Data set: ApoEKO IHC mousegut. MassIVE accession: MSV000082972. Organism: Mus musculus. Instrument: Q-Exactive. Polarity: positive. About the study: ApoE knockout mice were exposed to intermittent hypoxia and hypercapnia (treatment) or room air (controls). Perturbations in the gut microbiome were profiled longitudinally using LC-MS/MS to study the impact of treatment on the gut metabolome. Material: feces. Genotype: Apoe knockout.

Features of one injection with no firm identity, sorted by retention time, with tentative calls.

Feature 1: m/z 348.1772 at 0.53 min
72.0812: 127 (C4H10N+), 74.0604: 132 (C3H8NO+), 84.0447: 83 (C4H6NO+), 86.0967: 1000 (C5H12N+), 87.1001: 80, 101.0713: 83 (C4H9N2O+), 102.0553: 115 (C4H8NO2+), 130.0506: 84 (C5H8NO3+), 148.0611: 119 (C5H10NO4+), 173.1292: 531 (C8H17N2O2+), 183.1137: 89 (C9H15N2O2+), 187.1450: 351 (C9H19N2O2+), 201.1245: 299 (C9H17N2O3+), 203.1037: 113 (C8H15N2O4+), 215.1396: 95 (C10H19N2O3+), 217.0824: 96 (C8H13N2O5+), 229.1190: 114 (C10H17N2O4+), 231.0982: 76 (C9H15N2O5+)
Interpretation: C14H26N3O7+; most likely C14H25N3O7 as [M+H]+. No structure assigned. Likely class: Polypeptides.
Ranked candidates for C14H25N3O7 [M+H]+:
- 0.17 Leu-Ser-Glu, CC(C)CC(N)C(=O)NC(CO)C(=O)NC(CCC(=O)O)C(=O)O
- 0.83 other

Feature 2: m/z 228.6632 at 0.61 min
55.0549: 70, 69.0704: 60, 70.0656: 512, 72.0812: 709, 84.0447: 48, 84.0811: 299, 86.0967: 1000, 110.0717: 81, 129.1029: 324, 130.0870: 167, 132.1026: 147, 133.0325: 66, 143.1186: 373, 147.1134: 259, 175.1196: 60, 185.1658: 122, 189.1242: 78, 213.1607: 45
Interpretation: No formula scored well. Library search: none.

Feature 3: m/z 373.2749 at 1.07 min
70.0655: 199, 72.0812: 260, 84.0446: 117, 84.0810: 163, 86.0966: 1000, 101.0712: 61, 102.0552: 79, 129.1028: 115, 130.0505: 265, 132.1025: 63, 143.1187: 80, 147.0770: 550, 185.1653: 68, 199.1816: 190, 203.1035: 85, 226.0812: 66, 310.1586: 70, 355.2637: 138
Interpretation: Neutral losses: H2O to 355.2637. Small ions: 147.0770 C5H11N2O3+, 143.1187 C7H15N2O+, 132.1025 C6H14NO2+, 130.0505 C5H8NO3+, 129.1028 C6H13N2O+, 102.0552 C4H8NO2+, 101.0712 C4H9N2O+, 86.0966 C5H12N+, 84.0810 C5H10N+, 84.0446 C4H6NO+, 72.0812 C4H10N+, 70.0655 C4H8N+. Commonly read as 86.0966 (leucine or isoleucine immonium), 84.0810 (lysine or pipecolate immonium), 70.0655 (proline immonium), though other structures fit. No formula scored well. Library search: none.

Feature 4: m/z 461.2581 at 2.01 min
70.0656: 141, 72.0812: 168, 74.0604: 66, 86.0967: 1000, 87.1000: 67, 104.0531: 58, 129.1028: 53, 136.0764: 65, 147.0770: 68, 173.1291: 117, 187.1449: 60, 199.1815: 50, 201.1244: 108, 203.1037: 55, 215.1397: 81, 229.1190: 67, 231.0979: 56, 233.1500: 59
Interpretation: Small ions: 173.1291 C8H17N2O2+, 147.0770 C5H11N2O3+, 136.0764 C8H10NO+, 129.1028 C6H13N2O+, 86.0967 C5H12N+, 74.0604 C3H8NO+, 72.0812 C4H10N+, 70.0656 C4H8N+. Commonly read as 86.0967 (leucine or isoleucine immonium), though other structures fit. No formula scored well. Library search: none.

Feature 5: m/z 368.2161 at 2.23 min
70.0655: 181 (C4H8N+), 72.0811: 154 (C4H10N+), 84.0811: 101 (C5H10N+), 86.0967: 453 (C5H12N+), 110.0716: 165 (C5H8N3+), 120.0813: 217 (C8H10N+), 124.0762: 74 (C7H10NO+), 126.0225: 67, 129.1026: 56 (C6H13N2O+), 136.0764: 125 (C8H10NO+), 142.0480: 111 (C4H9NNaO3+), 156.0769: 59 (C6H10N3O2+), 201.1240: 62 (C9H17N2O3+), 211.1061: 213 (C8H16N2NaO3+), 245.1177: 59, 255.1320: 479 (C10H20N2NaO4+), 324.1898: 166 (C14H27N3NaO4+ (C2H4O lost)), 368.2164: 1000 (C16H31N3NaO5+ (precursor))
Interpretation: Best ion formula, uncertain: C16H31N3NaO5+. Another ion of the same compound would help confirm this.

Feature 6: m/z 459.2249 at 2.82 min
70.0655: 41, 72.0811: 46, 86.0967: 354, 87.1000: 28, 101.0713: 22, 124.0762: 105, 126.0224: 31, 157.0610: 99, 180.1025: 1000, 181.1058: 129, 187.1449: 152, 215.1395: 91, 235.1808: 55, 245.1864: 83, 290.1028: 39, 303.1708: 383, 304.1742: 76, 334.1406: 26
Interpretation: Small ions: 157.0610 C6H9N2O3+, 124.0762 C7H10NO+, 86.0967 C5H12N+. Commonly read as 86.0967 (leucine or isoleucine immonium), though other structures fit. Ranked ion formulas (unconfirmed): C23H31N4O6+, score 0.38. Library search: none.

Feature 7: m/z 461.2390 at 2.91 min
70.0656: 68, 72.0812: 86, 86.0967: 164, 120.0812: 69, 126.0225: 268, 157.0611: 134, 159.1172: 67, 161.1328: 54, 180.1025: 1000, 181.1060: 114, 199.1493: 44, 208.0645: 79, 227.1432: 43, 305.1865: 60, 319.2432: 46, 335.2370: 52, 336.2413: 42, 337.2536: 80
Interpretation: Small ions: 161.1328 C12H17+, 159.1172 C12H15+, 157.0611 C6H9N2O3+, 120.0812 C8H10N+, 86.0967 C5H12N+, 72.0812 C4H10N+, 70.0656 C4H8N+. Commonly read as 86.0967 (leucine or isoleucine immonium), though other structures fit. No formula scored well. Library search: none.

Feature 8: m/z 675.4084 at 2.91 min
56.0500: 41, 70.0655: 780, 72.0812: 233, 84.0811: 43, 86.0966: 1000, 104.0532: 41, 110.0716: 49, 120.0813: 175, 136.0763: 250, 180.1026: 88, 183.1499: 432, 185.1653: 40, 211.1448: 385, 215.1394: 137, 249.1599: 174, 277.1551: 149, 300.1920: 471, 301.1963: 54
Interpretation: Small ions: 136.0763 C8H10NO+, 120.0813 C8H10N+, 86.0966 C5H12N+, 72.0812 C4H10N+, 70.0655 C4H8N+. Commonly read as 136.0763 (tyrosine immonium), 120.0813 (phenylalanine immonium), 70.0655 (proline immonium), though other structures fit. No formula scored well. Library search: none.

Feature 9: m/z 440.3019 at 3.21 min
70.0656: 337, 86.0968: 336, 107.0859: 237 (C8H11+), 126.0226: 264, 177.0554: 236 (C10H9O3+), 180.1026: 273 (C10H14NO2+), 211.1490: 279 (C16H19+), 243.1388: 264, 269.1906: 338, 323.2371: 550 (C23H31O+), 341.2473: 316 (C23H33O2+ (CH9NO4 lost)), 351.2327: 975 (C24H31O2+ (H11NO4 lost)), 352.2360: 227, 369.2431: 1000 (C24H33O3+ (H9NO3 lost)), 370.2467: 273, 387.2554: 449 (C24H35O4+ (2 H2O + NH3 lost)), 405.2646: 671 (C24H37O5+ (H2O + NH3 lost)), 423.2751: 268 (C24H39O6+ (NH3 lost))
Interpretation: Best ion formula, uncertain: C24H42NO6+. Likely class: Steroids and steroid derivatives.

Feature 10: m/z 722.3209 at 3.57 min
70.0656: 74 (C4H8N+), 86.0967: 109 (C5H12N+), 148.0045: 517 (C2H7NNaO3S+), 180.1027: 197 (C10H14NO2+), 243.1499: 166, 265.1316: 132, 295.0727: 87, 295.1424: 432, 296.1459: 86, 306.1585: 132, 307.1426: 506, 308.1465: 73, 352.2004: 810, 353.2037: 148, 420.1574: 469, 421.1602: 96, 432.1575: 1000, 433.1606: 203
Interpretation: C35H49N5NaO8S+; most likely C35H49N5O8S as [M+Na]+. No structure assigned. Likely class: Tetrapyrroles and derivatives. Another ion of the same compound would help confirm this.

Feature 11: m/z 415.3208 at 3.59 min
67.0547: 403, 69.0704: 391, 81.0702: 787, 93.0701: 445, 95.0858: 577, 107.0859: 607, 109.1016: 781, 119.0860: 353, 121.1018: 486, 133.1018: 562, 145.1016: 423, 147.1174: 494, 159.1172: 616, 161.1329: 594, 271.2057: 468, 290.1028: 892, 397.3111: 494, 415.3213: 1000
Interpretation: Neutral losses: H2O to 397.3111. Small ions: 161.1329 C12H17+, 159.1172 C12H15+, 147.1174 C11H15+, 145.1016 C11H13+, 133.1018 C10H13+, 121.1018 C9H13+, 119.0860 C9H11+, 109.1016 C8H13+, 107.0859 C8H11+, 95.0858 C7H11+, 93.0701 C7H9+, 81.0702 C6H9+, 69.0704 C5H9+, 67.0547 C5H7+. No formula scored well. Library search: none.

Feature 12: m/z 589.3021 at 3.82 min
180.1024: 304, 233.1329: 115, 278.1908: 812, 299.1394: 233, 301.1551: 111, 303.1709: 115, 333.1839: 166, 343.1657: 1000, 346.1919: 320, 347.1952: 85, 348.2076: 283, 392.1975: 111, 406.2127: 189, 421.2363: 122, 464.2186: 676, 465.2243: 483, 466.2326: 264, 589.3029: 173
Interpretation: No formula scored well. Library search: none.

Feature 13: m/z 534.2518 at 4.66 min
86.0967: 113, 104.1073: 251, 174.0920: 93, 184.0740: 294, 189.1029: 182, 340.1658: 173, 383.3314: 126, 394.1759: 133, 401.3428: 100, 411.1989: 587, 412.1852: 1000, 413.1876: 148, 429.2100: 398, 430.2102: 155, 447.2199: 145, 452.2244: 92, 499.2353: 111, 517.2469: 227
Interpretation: Small ions: 104.1073 C5H14NO+, 86.0967 C5H12N+. Commonly read as 104.1073 (choline), though other structures fit. No formula scored well. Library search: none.

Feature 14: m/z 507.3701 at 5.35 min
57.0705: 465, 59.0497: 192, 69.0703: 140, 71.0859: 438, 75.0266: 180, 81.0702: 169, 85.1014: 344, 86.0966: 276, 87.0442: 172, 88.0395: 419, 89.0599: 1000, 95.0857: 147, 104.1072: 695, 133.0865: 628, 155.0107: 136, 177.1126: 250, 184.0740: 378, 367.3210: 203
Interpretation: Small ions: 133.0865 C6H13O3+, 104.1072 C5H14NO+, 95.0857 C7H11+, 89.0599 C4H9O2+, 88.0395 C3H6NO2+, 87.0442 C4H7O2+, 86.0966 C5H12N+, 85.1014 C6H13+, 81.0702 C6H9+, 71.0859 C5H11+, 69.0703 C5H9+, 59.0497 C3H7O+, 57.0705 C4H9+. Commonly read as 133.0865 (polyethylene glycol unit), 104.1072 (choline), 89.0599 (polyethylene glycol unit), though other structures fit. No formula scored well. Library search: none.

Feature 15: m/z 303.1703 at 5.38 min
60.0449: 48 (C2H6NO+), 81.0702: 20, 91.0544: 24, 96.0809: 20, 124.0762: 256 (C7H10NO+), 138.0919: 40, 180.1024: 1000 (C10H14NO2+), 181.1058: 107, 244.1211: 25, 257.1288: 54 (C15H17N2O2+ (C2H6O lost)), 284.2957: 33, 285.1234: 20, 303.1718: 27 (C17H23N2O3+ (precursor))
Interpretation: Best ion formula, uncertain: C17H23N2O3+.

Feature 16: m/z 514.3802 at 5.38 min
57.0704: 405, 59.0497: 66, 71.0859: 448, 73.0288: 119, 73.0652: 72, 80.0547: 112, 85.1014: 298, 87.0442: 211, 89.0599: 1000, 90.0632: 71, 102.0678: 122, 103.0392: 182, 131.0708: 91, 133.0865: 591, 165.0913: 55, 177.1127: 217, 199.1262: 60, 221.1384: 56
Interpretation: Small ions: 133.0865 C6H13O3+, 131.0708 C6H11O3+, 103.0392 C4H7O3+, 89.0599 C4H9O2+, 87.0442 C4H7O2+, 85.1014 C6H13+, 73.0652 C4H9O+, 73.0288 C3H5O2+, 71.0859 C5H11+, 59.0497 C3H7O+, 57.0704 C4H9+. Commonly read as 133.0865 (polyethylene glycol unit), 89.0599 (polyethylene glycol unit), though other structures fit. No formula scored well. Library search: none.

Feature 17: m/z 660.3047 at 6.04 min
57.0705: 28, 71.0860: 36, 89.0600: 46, 264.2693: 246, 265.2729: 37, 273.1605: 43 (C16H21N2O2+), 282.2798: 28, 285.1238: 26, 288.1475: 84, 292.3006: 188, 293.3036: 34, 299.1399: 291 (C17H19N2O3+), 300.1432: 59, 301.1555: 1000 (C17H21N2O3+), 302.1590: 196, 317.1507: 33, 587.2863: 43 (C33H39N4O6+ (C2H3NO2 lost)), 588.2927: 47
Interpretation: C35H42N5O8+; most likely C35H41N5O8 as [M+H]+. No structure assigned.

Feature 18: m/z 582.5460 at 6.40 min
57.0704: 32, 60.0449: 90 (C2H6NO+), 67.0546: 42 (C5H7+), 81.0702: 51 (C6H9+), 82.0654: 48 (C5H8N+), 83.0858: 34, 95.0857: 51 (C7H11+), 109.1015: 44 (C8H13+), 252.2690: 127 (C17H34N+), 253.2722: 30, 256.2642: 39, 264.2691: 1000 (C18H34N+), 265.2725: 200, 282.2797: 196 (C18H36NO+), 283.2831: 40, 284.2959: 39, 564.5356: 32, 564.5726: 31
Interpretation: Likely the lipid Cer 36:1;O3 (C36H71NO4, [M+H]+).

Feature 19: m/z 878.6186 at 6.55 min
56.0500: 25, 60.0449: 45 (C2H6NO+), 67.0547: 28, 81.0702: 36, 82.0654: 26, 95.0856: 40 (C7H11+), 184.0741: 62, 234.1491: 25, 252.2690: 201 (C17H34N+), 253.2729: 45, 264.2690: 1000 (C18H34N+), 265.2725: 193, 282.2795: 85 (C18H36NO+), 506.4947: 42 (C33H64NO2+), 518.4957: 117 (C34H64NO2+), 519.4990: 47, 536.5064: 97 (C34H66NO3+), 537.5090: 47
Interpretation: A weak lead: Hex2Cer 34:1;O3, C46H87NO14, [M+H]+.

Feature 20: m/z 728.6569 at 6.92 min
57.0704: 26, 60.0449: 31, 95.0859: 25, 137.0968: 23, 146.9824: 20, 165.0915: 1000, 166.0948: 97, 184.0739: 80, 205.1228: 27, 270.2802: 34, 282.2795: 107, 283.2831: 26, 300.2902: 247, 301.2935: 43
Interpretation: Ranked ion formulas (unconfirmed): C47H86NO4+, score 0.79. If right, neutral C47H82O4, [M+NH4]+. Assuming C47H86NO4+: fragments: 300.2902 C18H38NO2+, 282.2795 C18H36NO+, 165.0915 C10H13O2+. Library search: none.

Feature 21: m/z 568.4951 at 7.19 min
57.0704: 127 (C4H9+), 60.0449: 190 (C2H6NO+), 69.0703: 137 (C5H9+), 76.0397: 807 (C2H6NO2+), 81.0702: 216 (C6H9+), 83.0858: 136 (C6H11+), 95.0857: 218 (C7H11+), 97.1014: 158 (C7H13+), 109.1016: 102 (C8H13+), 121.1016: 108 (C9H13+), 135.1173: 113 (C10H15+), 264.2690: 221 (C18H34N+), 281.2954: 257, 282.2797: 1000 (C18H36NO+), 283.2831: 423, 299.3062: 183, 311.3146: 111, 326.2695: 328 (C19H36NO3+)
Interpretation: C34H66NO5+; most likely C34H65NO5 as [M+H]+. No structure assigned. Likely class: Carboxylic acids and derivatives. This scan alone may not settle the call.
Ranked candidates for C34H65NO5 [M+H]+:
- 0.40 CC(C)CCCCCCCCCCCC(=O)OC(CCCCCCCCCCCC(C)C)CC(=O)NCC(=O)O
- 0.03 CCCCCCCCCCCCCCC(CC(=O)NCC(=O)O)OC(=O)CCCCCCCCCCCC(C)C
- 0.57 other

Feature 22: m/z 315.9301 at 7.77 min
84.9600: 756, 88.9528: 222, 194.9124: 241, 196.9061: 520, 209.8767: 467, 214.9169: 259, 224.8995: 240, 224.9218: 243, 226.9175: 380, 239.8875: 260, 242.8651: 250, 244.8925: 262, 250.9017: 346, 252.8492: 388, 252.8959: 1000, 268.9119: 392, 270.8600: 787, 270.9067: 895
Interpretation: Likely inorganic or metal-containing ion.

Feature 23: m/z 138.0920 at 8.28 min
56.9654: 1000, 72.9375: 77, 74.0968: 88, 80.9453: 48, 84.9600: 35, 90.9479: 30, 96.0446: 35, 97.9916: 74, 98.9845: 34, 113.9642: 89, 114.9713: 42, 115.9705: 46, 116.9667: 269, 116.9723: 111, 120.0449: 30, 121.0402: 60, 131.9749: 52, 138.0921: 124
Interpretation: Best ion formula, uncertain: C8H12NO+. Much of the strong signal is not assigned to this ion.
